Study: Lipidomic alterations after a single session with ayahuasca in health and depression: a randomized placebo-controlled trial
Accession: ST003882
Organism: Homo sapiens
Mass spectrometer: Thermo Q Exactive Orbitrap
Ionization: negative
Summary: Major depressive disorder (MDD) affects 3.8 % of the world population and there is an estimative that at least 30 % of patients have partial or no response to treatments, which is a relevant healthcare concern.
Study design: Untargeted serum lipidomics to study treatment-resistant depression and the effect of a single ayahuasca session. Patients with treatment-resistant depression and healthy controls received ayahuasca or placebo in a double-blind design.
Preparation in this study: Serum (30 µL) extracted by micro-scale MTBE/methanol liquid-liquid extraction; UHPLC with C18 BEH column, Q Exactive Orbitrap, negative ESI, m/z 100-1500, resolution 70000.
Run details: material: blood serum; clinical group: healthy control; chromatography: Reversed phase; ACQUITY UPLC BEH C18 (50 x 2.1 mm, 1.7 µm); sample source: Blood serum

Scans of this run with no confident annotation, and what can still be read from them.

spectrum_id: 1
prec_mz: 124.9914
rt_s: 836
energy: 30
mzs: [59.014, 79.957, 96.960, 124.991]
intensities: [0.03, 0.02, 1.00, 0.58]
ann: [null, null, "HO4S- hydrogen sulfate", "C2H5O4S- (precursor)"]
Annotation: [M-H]- of C2H6O4S, probably Ethyl sulfate, CCOS(=O)(=O)O. Likely class: Organic sulfuric acids and derivatives.
Structure candidates for C2H6O4S [M-H]-, most likely first: Ethyl sulfate, CCOS(=O)(=O)O, p=0.88 | not listed, p=0.12

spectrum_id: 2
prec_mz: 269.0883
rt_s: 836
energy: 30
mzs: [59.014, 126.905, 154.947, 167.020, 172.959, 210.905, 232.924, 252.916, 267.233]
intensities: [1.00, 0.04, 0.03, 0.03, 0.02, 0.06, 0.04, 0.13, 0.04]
ann: ["C2H3O2-", null, null, null, null, null, null, null, null]
Annotation: Ion formula probably C9H17O9-. This spectrum alone may not be enough to confirm it. The spectrum may be mixed.
Structure candidates, most likely first: [(2S,3S,4R)-2,3,4,5-tetrahydroxypentyl] 2-hydroxypropanoate, CC(O)C(=O)OCC(O)C(O)C(O)CO as [M+HCOO]-, p=0.11 | CC(O)C(=O)OC(O)C(O)C(O)C(O)C(O)CO as [M-H]-, p=0.07 | not listed, p=0.82

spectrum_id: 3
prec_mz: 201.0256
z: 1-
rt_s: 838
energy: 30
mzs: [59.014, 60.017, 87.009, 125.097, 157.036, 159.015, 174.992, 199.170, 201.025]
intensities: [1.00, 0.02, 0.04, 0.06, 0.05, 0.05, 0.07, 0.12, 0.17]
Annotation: No formula scored well. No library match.

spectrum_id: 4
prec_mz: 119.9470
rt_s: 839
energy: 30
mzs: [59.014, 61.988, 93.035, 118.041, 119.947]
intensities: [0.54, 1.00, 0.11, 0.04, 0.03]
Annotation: No formula scored well. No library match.
